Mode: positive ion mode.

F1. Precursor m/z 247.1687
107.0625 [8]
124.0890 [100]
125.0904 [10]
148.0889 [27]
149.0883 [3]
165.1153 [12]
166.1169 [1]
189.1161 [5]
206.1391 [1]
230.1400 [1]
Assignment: Best ion formula, uncertain: C12H19N6+. This ion alone may not settle the call. Some main peaks are unassigned, so the spectrum may be mixed. tR 853 s.

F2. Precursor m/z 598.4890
89.0625 [3]
111.1187 [4]
127.1482 [5] [C9H19+]
131.0731 [5]
133.0870 [100]
134.0920 [14]
151.0930 [3]
155.1811 [7] [C11H23+]
169.1961 [5] [C12H25+]
175.0918 [4]
177.1124 [70]
178.1173 [4]
195.1186 [4] [C15H15+]
211.2431 [14] [C15H31+]
212.2430 [5]
221.1386 [17]
222.1368 [4]
243.1570 [3]
255.2690 [4] [C17H35O+]
265.1664 [5] [C12H25O6+]
283.1753 [8] [C12H27O7+]
299.2926 [11] [C19H39O2+]
310.1900 [4]
311.2940 [10] [C20H39O2+]
312.3011 [4]
327.2016 [9] [C14H31O8+]
343.3209 [4]
353.2083 [3]
371.2266 [37] [C16H35O9+]
372.2238 [6] [C15H34NO9+]
377.2199 [4]
581.4566 [17] [C31H65O9+ (NH3 lost)]
582.4669 [11]
583.4531 [3]
598.4881 [13] [precursor]
Assignment: [M+NH4]+ of C31H64O9; a weak lead is CCCCCCCCCCCCCCCOCCOCCOCCOCCOCCOCCOCCOCCO or something close to it. Estimated probability 0.51. tR 591 s.
Ranked candidates for C31H64O9 [M+NH4]+: CCCCCCCCCCCCCCCOCCOCCOCCOCCOCCOCCOCCOCCO: 41%; something else: 59%

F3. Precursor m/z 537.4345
133.0866 [78]
144.0785 [27]
166.0915 [61]
177.1137 [100]
210.1106 [28]
232.1275 [27]
283.2656 [49] [C18H35O2+]
333.1895 [40]
419.2170 [25]
Assignment: Best ion formula, uncertain: C29H61O8+. This scan alone may not settle the call. Estimated probability 0.72. tR 595 s.
Ranked candidates for C29H60O8 [M+H]+: CCCCCCCCCCCCCCCOCCOCCOCCOCCOCCOCCOCCO: 28%; CCCCCCCCCCCCCOCC(C)OCC(C)OCCOCCOCCOCCOCCO: 3%; something else: 69%

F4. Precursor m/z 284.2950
102.0923 [10] [C5H12NO+]
214.2144 [4] [C13H28NO+ (C5H10 lost)]
284.2946 [100] [precursor]
Assignment: [M+H]+ of C18H37NO; probably amylamine-C13:0, CCCCCCCCCCCCC(=O)NCCCCC or a near isomer. This scan alone may not settle the call. Estimated probability 0.75. tR 611 s.
Ranked candidates for C18H37NO [M+H]+: N-tridecylpentanamide, CCCCCCCCCCCCCNC(=O)CCCC: 30%; amylamine-C13:0, CCCCCCCCCCCCC(=O)NCCCCC: 19%; Dodecanamide, N-hexyl-, CCCCCCCCCCCC(=O)NCCCCCC: 4%; N-ethylpalmitamide, CCCCCCCCCCCCCCCC(=O)NCC: 4%; something else: 43%

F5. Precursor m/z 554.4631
89.0603 [2]
99.1187 [3]
111.1209 [2]
117.0908 [7] [C6H13O2+]
125.1319 [3]
127.1504 [7]
131.0722 [6]
133.0871 [100]
134.0910 [7]
141.1649 [6] [C10H21+]
151.0970 [2]
155.1817 [7]
169.1922 [5]
175.0936 [5]
177.1127 [65]
178.1138 [8]
195.1233 [8] [C8H19O5+]
196.1257 [2]
211.2432 [14] [C15H31+]
212.2465 [4]
221.1388 [9]
239.1492 [9] [C10H23O6+]
255.2680 [7] [C17H35O+]
283.1721 [11]
299.2932 [8] [C19H39O2+]
300.2985 [3]
327.2006 [32] [C14H31O8+]
328.2063 [9]
343.3214 [6]
344.3297 [2]
449.3929 [3]
493.4014 [5]
537.4345 [16] [C29H61O8+ (NH3 lost)]
538.4388 [8]
554.4550 [6]
Assignment: [M+NH4]+ of C29H60O8; a weak lead is CCCCCCCCCCCCCCCOCCOCCOCCOCCOCCOCCOCCO or something close to it. Estimated probability 0.55. tR 593 s.
Ranked candidates for C29H60O8 [M+NH4]+: CCCCCCCCCCCCCCCOCCOCCOCCOCCOCCOCCOCCO: 55%; something else: 45%

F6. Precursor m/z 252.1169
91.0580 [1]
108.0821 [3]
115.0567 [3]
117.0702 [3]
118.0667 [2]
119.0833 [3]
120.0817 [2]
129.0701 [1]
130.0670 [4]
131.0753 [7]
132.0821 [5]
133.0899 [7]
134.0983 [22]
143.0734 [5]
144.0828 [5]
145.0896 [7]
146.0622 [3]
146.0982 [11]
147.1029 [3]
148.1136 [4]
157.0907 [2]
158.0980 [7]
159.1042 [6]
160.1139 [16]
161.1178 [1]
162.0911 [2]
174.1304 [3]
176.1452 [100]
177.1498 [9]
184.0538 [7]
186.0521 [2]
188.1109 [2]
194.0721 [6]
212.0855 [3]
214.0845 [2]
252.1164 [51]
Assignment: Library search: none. Ranked ion formulas (unconfirmed): C12H18N3OS+, score 0.27. tR 851 s.

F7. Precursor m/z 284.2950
102.0929 [11] [C5H12NO+]
116.1069 [4] [C6H14NO+]
144.1395 [3] [C8H18NO+]
214.2146 [5] [C13H28NO+ (C5H10 lost)]
284.2938 [100] [precursor]
Assignment: [M+H]+ of C18H37NO; probably amylamine-C13:0, CCCCCCCCCCCCC(=O)NCCCCC or a near isomer. Estimated probability 0.81. tR 612 s.
Ranked candidates for C18H37NO [M+H]+: N-tridecylpentanamide, CCCCCCCCCCCCCNC(=O)CCCC: 30%; amylamine-C13:0, CCCCCCCCCCCCC(=O)NCCCCC: 21%; Dodecanamide, N-hexyl-, CCCCCCCCCCCC(=O)NCCCCCC: 5%; N-ethylpalmitamide, CCCCCCCCCCCCCCCC(=O)NCC: 5%; something else: 39%

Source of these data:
Study organism: Homo sapiens
Acquired on: maXis
Material: child mattress dust
Health: asthma
Dataset: Mattress Dust
